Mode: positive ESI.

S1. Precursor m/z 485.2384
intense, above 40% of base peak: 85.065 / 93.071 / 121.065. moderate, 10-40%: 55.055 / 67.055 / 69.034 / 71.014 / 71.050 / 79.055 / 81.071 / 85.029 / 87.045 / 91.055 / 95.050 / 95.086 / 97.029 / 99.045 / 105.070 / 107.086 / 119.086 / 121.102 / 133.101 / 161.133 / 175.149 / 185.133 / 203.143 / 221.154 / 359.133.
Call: Ion formula probably C24H37O10+. Confidence 0.83. Collision energy 27.5.
Peak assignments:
- m/z 55.055 C4H7+
- m/z 67.055 C5H7+
- m/z 69.034 C4H5O+
- m/z 71.014 C3H3O2+
- m/z 71.050 C4H7O+
- m/z 79.055 C6H7+
- m/z 81.071 C6H9+
- m/z 85.029 C4H5O2+
- m/z 85.065 C5H9O+
- m/z 87.045 C4H7O2+
- m/z 91.055 C7H7+
- m/z 93.071 C7H9+
- m/z 95.050 C6H7O+
- m/z 95.086 C7H11+
- m/z 97.029 C5H5O2+
- m/z 99.045 C5H7O2+
- m/z 105.070 C8H9+
- m/z 107.086 C8H11+
- m/z 119.086 C9H11+
- m/z 121.065 C8H9O+
- m/z 121.102 C9H13+
- m/z 133.101 C10H13+
- m/z 161.133 C12H17+
- m/z 175.149 C13H19+
- m/z 185.133 C14H17+
- m/z 203.143 C14H19O+
- m/z 221.154 C14H21O2+

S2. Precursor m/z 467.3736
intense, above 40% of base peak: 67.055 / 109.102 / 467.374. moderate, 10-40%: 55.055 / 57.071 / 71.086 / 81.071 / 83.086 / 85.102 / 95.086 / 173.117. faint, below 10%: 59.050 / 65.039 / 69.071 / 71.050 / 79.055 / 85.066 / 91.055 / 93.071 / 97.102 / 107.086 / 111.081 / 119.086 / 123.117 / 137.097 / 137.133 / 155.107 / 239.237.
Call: Ion formula probably C28H51O5+. Confidence 0.81. Collision energy 27.5.
Peak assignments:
- m/z 55.055 C4H7+
- m/z 57.071 C4H9+
- m/z 59.050 C3H7O+
- m/z 67.055 C5H7+
- m/z 69.071 C5H9+
- m/z 71.086 C5H11+
- m/z 81.071 C6H9+
- m/z 83.086 C6H11+
- m/z 85.102 C6H13+
- m/z 91.055 C7H7+
- m/z 93.071 C7H9+
- m/z 95.086 C7H11+
- m/z 97.102 C7H13+
- m/z 109.102 C8H13+
- m/z 119.086 C9H11+
- m/z 123.117 C9H15+
- m/z 155.107 C9H15O2+
- m/z 173.117 C9H17O3+
- m/z 239.237 C16H31O+
- m/z 467.374 C28H51O5+ precursor

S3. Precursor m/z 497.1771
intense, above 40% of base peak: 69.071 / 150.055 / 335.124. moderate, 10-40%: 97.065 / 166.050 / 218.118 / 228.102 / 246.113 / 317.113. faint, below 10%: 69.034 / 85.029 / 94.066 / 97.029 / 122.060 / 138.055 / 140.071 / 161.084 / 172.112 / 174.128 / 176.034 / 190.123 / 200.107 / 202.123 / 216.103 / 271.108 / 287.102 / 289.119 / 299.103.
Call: Ion C22H29N2O11+, likely [M+H]+ of C22H28N2O11; structure open. Confidence 0.71. Collision energy 27.5.
Peak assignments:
- m/z 69.034 C4H5O+
- m/z 69.071 C5H9+
- m/z 85.029 C4H5O2+
- m/z 97.065 C6H9O+
- m/z 122.060 C7H8NO+
- m/z 140.071 C7H10NO2+
- m/z 150.055 C8H8NO2+
- m/z 166.050 C8H8NO3+
- m/z 172.112 C12H14N+
- m/z 174.128 C12H16N+
- m/z 176.034 C9H6NO3+
- m/z 200.107 C13H14NO+
- m/z 202.123 C13H16NO+
- m/z 218.118 C13H16NO2+
- m/z 228.102 C14H14NO2+
- m/z 246.113 C14H16NO3+
- m/z 289.119 C15H17N2O4+
- m/z 299.103 C16H15N2O4+ (loss of C6H14O7)
- m/z 317.113 C16H17N2O5+ (loss of C6H12O6)
- m/z 335.124 C16H19N2O6+ (loss of C6H10O5)

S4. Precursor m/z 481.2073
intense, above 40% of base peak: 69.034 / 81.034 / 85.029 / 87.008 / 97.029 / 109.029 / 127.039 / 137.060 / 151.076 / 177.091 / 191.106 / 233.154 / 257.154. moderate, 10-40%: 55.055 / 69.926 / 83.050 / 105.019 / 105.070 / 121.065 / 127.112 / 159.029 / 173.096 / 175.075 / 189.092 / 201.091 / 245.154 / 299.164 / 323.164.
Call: Ion C24H33O10+, likely [M+H]+ of C24H32O10; structure open. Confidence 0.88. Collision energy 27.5.
Peak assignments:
- m/z 55.055 C4H7+
- m/z 69.034 C4H5O+
- m/z 81.034 C5H5O+
- m/z 83.050 C5H7O+
- m/z 85.029 C4H5O2+
- m/z 87.008 C3H3O3+
- m/z 97.029 C5H5O2+
- m/z 105.019 C3H5O4+
- m/z 105.070 C8H9+
- m/z 109.029 C6H5O2+
- m/z 121.065 C8H9O+
- m/z 127.039 C6H7O3+
- m/z 127.112 C8H15O+
- m/z 137.060 C8H9O2+
- m/z 151.076 C9H11O2+
- m/z 159.029 C6H7O5+
- m/z 173.096 C12H13O+
- m/z 175.075 C11H11O2+
- m/z 177.091 C11H13O2+
- m/z 189.092 C12H13O2+
- m/z 191.106 C12H15O2+
- m/z 201.091 C13H13O2+
- m/z 233.154 C15H21O2+
- m/z 245.154 C16H21O2+
- m/z 257.154 C17H21O2+

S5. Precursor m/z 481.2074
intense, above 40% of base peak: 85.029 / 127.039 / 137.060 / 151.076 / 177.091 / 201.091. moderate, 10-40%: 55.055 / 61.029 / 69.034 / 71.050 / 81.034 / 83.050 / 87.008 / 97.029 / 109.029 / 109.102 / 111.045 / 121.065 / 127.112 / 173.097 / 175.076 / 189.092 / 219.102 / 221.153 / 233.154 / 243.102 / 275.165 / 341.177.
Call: Ion C24H33O10+, likely [M+H]+ of C24H32O10; structure open. Confidence 0.86. Collision energy 27.5.
Peak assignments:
- m/z 55.055 C4H7+
- m/z 61.029 C2H5O2+
- m/z 69.034 C4H5O+
- m/z 71.050 C4H7O+
- m/z 81.034 C5H5O+
- m/z 83.050 C5H7O+
- m/z 85.029 C4H5O2+
- m/z 87.008 C3H3O3+
- m/z 97.029 C5H5O2+
- m/z 109.029 C6H5O2+
- m/z 109.102 C8H13+
- m/z 111.045 C6H7O2+
- m/z 121.065 C8H9O+
- m/z 127.039 C6H7O3+
- m/z 127.112 C8H15O+
- m/z 137.060 C8H9O2+
- m/z 151.076 C9H11O2+
- m/z 173.097 C12H13O+
- m/z 175.076 C11H11O2+
- m/z 177.091 C11H13O2+
- m/z 189.092 C12H13O2+
- m/z 201.091 C13H13O2+
- m/z 219.102 C13H15O3+
- m/z 233.154 C15H21O2+
- m/z 243.102 C15H15O3+
- m/z 275.165 C17H23O3+
- m/z 341.177 C21H25O4+ (loss of C3H8O6)

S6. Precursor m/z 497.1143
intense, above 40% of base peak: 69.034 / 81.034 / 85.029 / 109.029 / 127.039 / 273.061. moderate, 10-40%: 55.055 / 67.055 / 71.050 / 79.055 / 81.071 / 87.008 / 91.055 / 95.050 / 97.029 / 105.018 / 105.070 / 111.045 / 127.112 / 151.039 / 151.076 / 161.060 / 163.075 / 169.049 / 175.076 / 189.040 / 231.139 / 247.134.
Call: Ion formula probably C18H25O16+. Confidence 0.76. Collision energy 27.5.
Peak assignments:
- m/z 55.055 C4H7+
- m/z 67.055 C5H7+
- m/z 69.034 C4H5O+
- m/z 71.050 C4H7O+
- m/z 79.055 C6H7+
- m/z 81.034 C5H5O+
- m/z 81.071 C6H9+
- m/z 85.029 C4H5O2+
- m/z 87.008 C3H3O3+
- m/z 91.055 C7H7+
- m/z 95.050 C6H7O+
- m/z 97.029 C5H5O2+
- m/z 105.018 C3H5O4+
- m/z 105.070 C8H9+
- m/z 109.029 C6H5O2+
- m/z 111.045 C6H7O2+
- m/z 127.039 C6H7O3+
- m/z 127.112 C8H15O+
- m/z 151.039 C8H7O3+
- m/z 151.076 C9H11O2+
- m/z 161.060 C10H9O2+
- m/z 163.075 C10H11O2+
- m/z 169.049 C8H9O4+
- m/z 175.076 C11H11O2+
- m/z 189.040 C7H9O6+
- m/z 273.061 C11H13O8+

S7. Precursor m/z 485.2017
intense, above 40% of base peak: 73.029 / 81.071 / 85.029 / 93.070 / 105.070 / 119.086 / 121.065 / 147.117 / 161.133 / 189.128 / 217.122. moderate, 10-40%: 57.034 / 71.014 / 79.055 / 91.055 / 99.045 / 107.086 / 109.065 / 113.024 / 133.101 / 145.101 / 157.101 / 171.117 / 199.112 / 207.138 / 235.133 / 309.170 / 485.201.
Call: Ion formula probably C23H33O11+. Confidence 0.78. Collision energy 27.5.
Peak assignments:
- m/z 57.034 C3H5O+
- m/z 71.014 C3H3O2+
- m/z 73.029 C3H5O2+
- m/z 79.055 C6H7+
- m/z 81.071 C6H9+
- m/z 85.029 C4H5O2+
- m/z 91.055 C7H7+
- m/z 93.070 C7H9+
- m/z 99.045 C5H7O2+
- m/z 105.070 C8H9+
- m/z 107.086 C8H11+
- m/z 109.065 C7H9O+
- m/z 113.024 C5H5O3+
- m/z 119.086 C9H11+
- m/z 121.065 C8H9O+
- m/z 133.101 C10H13+
- m/z 145.101 C11H13+
- m/z 147.117 C11H15+
- m/z 157.101 C12H13+
- m/z 161.133 C12H17+
- m/z 171.117 C13H15+
- m/z 189.128 C13H17O+
- m/z 199.112 C14H15O+
- m/z 207.138 C13H19O2+
- m/z 217.122 C14H17O2+
- m/z 235.133 C14H19O3+
- m/z 309.170 C17H25O5+ (loss of C6H8O6)
- m/z 485.201 C23H33O11+ precursor

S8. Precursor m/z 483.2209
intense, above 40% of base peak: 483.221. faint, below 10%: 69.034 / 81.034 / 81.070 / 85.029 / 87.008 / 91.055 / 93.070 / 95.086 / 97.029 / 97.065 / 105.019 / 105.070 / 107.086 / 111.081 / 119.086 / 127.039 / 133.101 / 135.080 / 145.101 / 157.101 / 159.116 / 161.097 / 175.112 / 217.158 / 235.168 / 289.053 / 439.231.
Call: Losses from the precursor: CO2 to 439.231, C12H20O10 to 159.116. Low-mass fragments fit 157.101 C12H13+, 145.101 C11H13+, 133.101 C10H13+, 127.039 C6H7O3+, 119.086 C9H11+, 111.081 C7H11O+, 107.086 C8H11+, 105.070 C8H9+, 105.019 C3H5O4+, 97.065 C6H9O+, 97.029 C5H5O2+, 95.086 C7H11+, 93.070 C7H9+, 91.055 C7H7+, 87.008 C3H3O3+, 85.029 C4H5O2+, 81.070 C6H9+, 81.034 C5H5O+, 69.034 C4H5O+. Often a marker: 91.055 (benzyl or tropylium); isomers are possible. Collision energy 27.5.

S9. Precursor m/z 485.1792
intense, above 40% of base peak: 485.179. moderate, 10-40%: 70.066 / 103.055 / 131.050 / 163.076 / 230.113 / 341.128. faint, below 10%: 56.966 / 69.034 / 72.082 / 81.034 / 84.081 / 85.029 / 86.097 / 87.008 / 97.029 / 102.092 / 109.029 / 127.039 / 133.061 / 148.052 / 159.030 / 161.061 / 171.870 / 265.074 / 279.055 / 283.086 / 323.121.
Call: Low-mass fragments fit 159.030 C6H7O5+, 127.039 C6H7O3+, 109.029 C6H5O2+, 103.055 C8H7+, 102.092 C5H12NO+, 97.029 C5H5O2+, 87.008 C3H3O3+, 86.097 C5H12N+, 85.029 C4H5O2+, 84.081 C5H10N+, 81.034 C5H5O+, 69.034 C4H5O+. Collision energy 27.5.

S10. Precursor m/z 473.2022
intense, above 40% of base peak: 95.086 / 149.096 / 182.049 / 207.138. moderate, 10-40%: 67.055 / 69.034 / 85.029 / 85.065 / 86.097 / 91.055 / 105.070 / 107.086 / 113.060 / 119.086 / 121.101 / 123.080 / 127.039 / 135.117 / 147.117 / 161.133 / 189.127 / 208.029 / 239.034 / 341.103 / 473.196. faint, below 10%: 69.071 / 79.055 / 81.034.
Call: Losses from the precursor: C12H20O10 to 149.096. Low-mass fragments fit 161.133 C12H17+, 149.096 C10H13O+, 147.117 C11H15+, 135.117 C10H15+, 127.039 C6H7O3+, 123.080 C8H11O+, 119.086 C9H11+, 113.060 C6H9O2+, 107.086 C8H11+, 105.070 C8H9+, 95.086 C7H11+, 91.055 C7H7+, 86.097 C5H12N+, 85.065 C5H9O+, 85.029 C4H5O2+, 81.034 C5H5O+, 79.055 C6H7+, 69.071 C5H9+, 69.034 C4H5O+, 67.055 C5H7+. Collision energy 27.5.

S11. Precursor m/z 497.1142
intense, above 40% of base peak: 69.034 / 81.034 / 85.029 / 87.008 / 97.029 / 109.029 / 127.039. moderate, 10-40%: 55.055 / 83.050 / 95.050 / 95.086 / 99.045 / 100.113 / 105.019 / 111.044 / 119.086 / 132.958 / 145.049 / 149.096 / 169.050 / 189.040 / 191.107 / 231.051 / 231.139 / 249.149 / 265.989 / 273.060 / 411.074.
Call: Ion formula probably C18H25O16+. Confidence 0.76. Collision energy 27.5.
Peak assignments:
- m/z 55.055 C4H7+
- m/z 69.034 C4H5O+
- m/z 81.034 C5H5O+
- m/z 83.050 C5H7O+
- m/z 85.029 C4H5O2+
- m/z 87.008 C3H3O3+
- m/z 95.050 C6H7O+
- m/z 95.086 C7H11+
- m/z 97.029 C5H5O2+
- m/z 99.045 C5H7O2+
- m/z 105.019 C3H5O4+
- m/z 109.029 C6H5O2+
- m/z 111.044 C6H7O2+
- m/z 119.086 C9H11+
- m/z 127.039 C6H7O3+
- m/z 145.049 C6H9O4+
- m/z 149.096 C10H13O+
- m/z 169.050 C8H9O4+
- m/z 189.040 C7H9O6+
- m/z 191.107 C12H15O2+
- m/z 231.051 C9H11O7+
- m/z 273.060 C11H13O8+

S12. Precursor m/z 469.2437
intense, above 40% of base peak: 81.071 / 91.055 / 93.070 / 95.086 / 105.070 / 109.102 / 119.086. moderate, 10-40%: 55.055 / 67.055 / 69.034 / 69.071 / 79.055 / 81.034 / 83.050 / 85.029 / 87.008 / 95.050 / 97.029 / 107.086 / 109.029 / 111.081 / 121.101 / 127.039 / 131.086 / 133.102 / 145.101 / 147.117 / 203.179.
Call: Ion C24H37O9+, likely [M+H]+ of C24H36O9; structure open. Confidence 0.79. Collision energy 27.5.
Peak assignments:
- m/z 55.055 C4H7+
- m/z 67.055 C5H7+
- m/z 69.034 C4H5O+
- m/z 69.071 C5H9+
- m/z 79.055 C6H7+
- m/z 81.034 C5H5O+
- m/z 81.071 C6H9+
- m/z 83.050 C5H7O+
- m/z 85.029 C4H5O2+
- m/z 87.008 C3H3O3+
- m/z 91.055 C7H7+
- m/z 93.070 C7H9+
- m/z 95.050 C6H7O+
- m/z 95.086 C7H11+
- m/z 97.029 C5H5O2+
- m/z 105.070 C8H9+
- m/z 107.086 C8H11+
- m/z 109.029 C6H5O2+
- m/z 109.102 C8H13+
- m/z 111.081 C7H11O+
- m/z 119.086 C9H11+
- m/z 121.101 C9H13+
- m/z 127.039 C6H7O3+
- m/z 131.086 C10H11+
- m/z 133.102 C10H13+
- m/z 145.101 C11H13+
- m/z 147.117 C11H15+
- m/z 203.179 C15H23+

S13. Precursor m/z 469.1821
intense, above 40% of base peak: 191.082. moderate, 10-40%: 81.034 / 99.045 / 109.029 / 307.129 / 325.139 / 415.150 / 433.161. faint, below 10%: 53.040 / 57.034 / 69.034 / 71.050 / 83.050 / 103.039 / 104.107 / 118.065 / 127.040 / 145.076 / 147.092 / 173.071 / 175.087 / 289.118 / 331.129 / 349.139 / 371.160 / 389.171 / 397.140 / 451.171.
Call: Ion formula probably C21H29N2O10+. Confidence 0.85. Collision energy 27.5.
Peak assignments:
- m/z 53.040 C4H5+
- m/z 69.034 C4H5O+
- m/z 71.050 C4H7O+
- m/z 81.034 C5H5O+
- m/z 83.050 C5H7O+
- m/z 99.045 C5H7O2+
- m/z 109.029 C6H5O2+
- m/z 145.076 C9H9N2+
- m/z 147.092 C9H11N2+
- m/z 173.071 C10H9N2O+
- m/z 175.087 C10H11N2O+
- m/z 191.082 C10H11N2O2+
- m/z 289.118 C15H17N2O4+ (loss of C6H12O6)
- m/z 307.129 C15H19N2O5+ (loss of C6H10O5)
- m/z 325.139 C15H21N2O6+ (loss of C6H8O4)
- m/z 331.129 C17H19N2O5+ (loss of C4H10O5)
- m/z 397.140 C21H21N2O6+ (loss of H8O4)
- m/z 415.150 C18H25NO10+•
- m/z 433.161 C21H25N2O8+ (loss of 2 H2O)
- m/z 451.171 C21H27N2O9+ (loss of H2O)

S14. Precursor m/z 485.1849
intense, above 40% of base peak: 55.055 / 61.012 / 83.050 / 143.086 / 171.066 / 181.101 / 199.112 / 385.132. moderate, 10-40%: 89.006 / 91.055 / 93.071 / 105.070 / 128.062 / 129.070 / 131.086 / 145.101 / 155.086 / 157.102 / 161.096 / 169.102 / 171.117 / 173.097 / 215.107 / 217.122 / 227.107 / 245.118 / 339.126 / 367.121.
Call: Low-mass fragments fit 171.117 C13H15+, 171.066 C8H11O4+, 169.102 C13H13+, 157.102 C12H13+, 155.086 C12H11+, 145.101 C11H13+, 143.086 C11H11+, 131.086 C10H11+, 129.070 C10H9+, 105.070 C8H9+, 93.071 C7H9+, 91.055 C7H7+, 83.050 C5H7O+. Often a marker: 91.055 (benzyl or tropylium); isomers are possible. Collision energy 27.5.

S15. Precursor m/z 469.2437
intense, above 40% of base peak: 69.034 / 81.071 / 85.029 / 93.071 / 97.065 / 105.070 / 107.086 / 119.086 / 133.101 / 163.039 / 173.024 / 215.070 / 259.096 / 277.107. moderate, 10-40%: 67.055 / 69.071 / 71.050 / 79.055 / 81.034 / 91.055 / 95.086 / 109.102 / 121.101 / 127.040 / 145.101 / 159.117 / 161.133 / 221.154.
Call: Candidate ion formulas, none certain: C24H37O9+, score 0.64. The first would be C24H36O9 as [M+H]+. If C24H37O9+: main product ions: 277.107 C15H17O5+, 221.154 C14H21O2+, 215.070 C13H11O3+, 163.039 C9H7O3+, 161.133 C12H17+, 159.117 C12H15+, 145.101 C11H13+, 133.101 C10H13+, 127.040 C6H7O3+, 121.101 C9H13+, 119.086 C9H11+, 109.102 C8H13+, 107.086 C8H11+, 105.070 C8H9+, 97.065 C6H9O+, 95.086 C7H11+, 93.071 C7H9+, 91.055 C7H7+, 85.029 C4H5O2+, 81.071 C6H9+, 81.034 C5H5O+, 79.055 C6H7+, 71.050 C4H7O+, 69.071 C5H9+, 69.034 C4H5O+, 67.055 C5H7+. Collision energy 27.5.

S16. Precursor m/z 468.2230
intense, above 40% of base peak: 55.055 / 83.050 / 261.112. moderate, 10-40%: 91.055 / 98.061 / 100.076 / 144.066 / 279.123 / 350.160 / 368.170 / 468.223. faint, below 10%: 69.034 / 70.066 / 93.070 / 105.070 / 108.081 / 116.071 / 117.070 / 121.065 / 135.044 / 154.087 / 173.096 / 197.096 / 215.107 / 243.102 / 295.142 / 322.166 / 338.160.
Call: Ion formula probably C23H34NO9+. Confidence 0.68. Collision energy 27.5.
Peak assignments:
- m/z 55.055 C4H7+
- m/z 69.034 C4H5O+
- m/z 70.066 C4H8N+
- m/z 83.050 C5H7O+
- m/z 91.055 C7H7+
- m/z 93.070 C7H9+
- m/z 98.061 C5H8NO+
- m/z 100.076 C5H10NO+
- m/z 105.070 C8H9+
- m/z 108.081 C7H10N+
- m/z 116.071 C5H10NO2+
- m/z 117.070 C9H9+
- m/z 121.065 C8H9O+
- m/z 135.044 C8H7O2+
- m/z 144.066 C6H10NO3+
- m/z 154.087 C8H12NO2+
- m/z 173.096 C12H13O+
- m/z 197.096 C14H13O+
- m/z 215.107 C14H15O2+
- m/z 243.102 C15H15O3+
- m/z 261.112 C15H17O4+
- m/z 279.123 C15H19O5+ (loss of C8H15NO4)
- m/z 322.166 C17H24NO5+ (loss of C6H10O4)
- m/z 338.160 C17H24NO6+ (loss of C6H10O3)
- m/z 350.160 C18H24NO6+ (loss of C5H10O3)
- m/z 368.170 C18H26NO7+ (loss of C5H8O2)
- m/z 468.223 C23H34NO9+ precursor

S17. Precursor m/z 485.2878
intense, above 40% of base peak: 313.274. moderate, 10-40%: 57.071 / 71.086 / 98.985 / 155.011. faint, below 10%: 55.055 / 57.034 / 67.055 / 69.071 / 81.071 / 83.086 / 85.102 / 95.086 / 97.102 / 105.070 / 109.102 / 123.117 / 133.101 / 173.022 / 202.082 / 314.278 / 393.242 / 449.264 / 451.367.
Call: Tentatively the lipid LPG 16:0 (C22H45O9P, [M+H]+). Confidence 0.64. Collision energy 27.5.
Peak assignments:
- m/z 57.034 C3H5O+
- m/z 57.071 C4H9+
- m/z 67.055 C5H7+
- m/z 69.071 C5H9+
- m/z 71.086 C5H11+
- m/z 81.071 C6H9+
- m/z 83.086 C6H11+
- m/z 85.102 C6H13+
- m/z 95.086 C7H11+
- m/z 98.985 H4O4P+
- m/z 109.102 C8H13+
- m/z 155.011 C3H8O5P+
- m/z 313.274 C19H37O3+ (loss of C3H9O6P)

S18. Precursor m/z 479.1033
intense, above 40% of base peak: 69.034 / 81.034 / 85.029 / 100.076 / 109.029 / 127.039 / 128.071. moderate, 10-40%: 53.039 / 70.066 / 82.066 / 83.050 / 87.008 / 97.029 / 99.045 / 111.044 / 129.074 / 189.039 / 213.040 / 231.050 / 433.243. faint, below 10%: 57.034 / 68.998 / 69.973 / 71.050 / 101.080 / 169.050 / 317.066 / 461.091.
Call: Low-mass fragments fit 169.050 C8H9O4+, 128.071 C6H10NO2+, 127.039 C6H7O3+, 111.044 C6H7O2+, 109.029 C6H5O2+, 100.076 C5H10NO+, 99.045 C5H7O2+, 97.029 C5H5O2+, 87.008 C3H3O3+, 85.029 C4H5O2+, 82.066 C5H8N+, 81.034 C5H5O+, 71.050 C4H7O+. Collision energy 27.5.

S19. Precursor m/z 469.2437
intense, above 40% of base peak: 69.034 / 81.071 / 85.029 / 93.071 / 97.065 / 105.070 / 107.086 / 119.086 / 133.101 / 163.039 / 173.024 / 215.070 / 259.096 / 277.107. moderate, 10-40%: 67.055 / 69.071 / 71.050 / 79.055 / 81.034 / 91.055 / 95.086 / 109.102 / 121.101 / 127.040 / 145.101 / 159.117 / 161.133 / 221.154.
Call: Candidate ion formulas, none certain: C24H37O9+, score 0.64. The first would be C24H36O9 as [M+H]+. If C24H37O9+: fragments: 277.107 C15H17O5+, 221.154 C14H21O2+, 215.070 C13H11O3+, 163.039 C9H7O3+, 161.133 C12H17+, 159.117 C12H15+, 145.101 C11H13+, 133.101 C10H13+, 127.040 C6H7O3+, 121.101 C9H13+, 119.086 C9H11+, 109.102 C8H13+, 107.086 C8H11+, 105.070 C8H9+, 97.065 C6H9O+, 95.086 C7H11+, 93.071 C7H9+, 91.055 C7H7+, 85.029 C4H5O2+, 81.071 C6H9+, 81.034 C5H5O+, 79.055 C6H7+, 71.050 C4H7O+, 69.071 C5H9+, 69.034 C4H5O+, 67.055 C5H7+. Collision energy 27.5.

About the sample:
Organism listed for the study: Helianthus annuus
Acquired on: Q Exactive
Study: Reference metabolome of Helianthus annuus, several tissues, redundant spectra removed
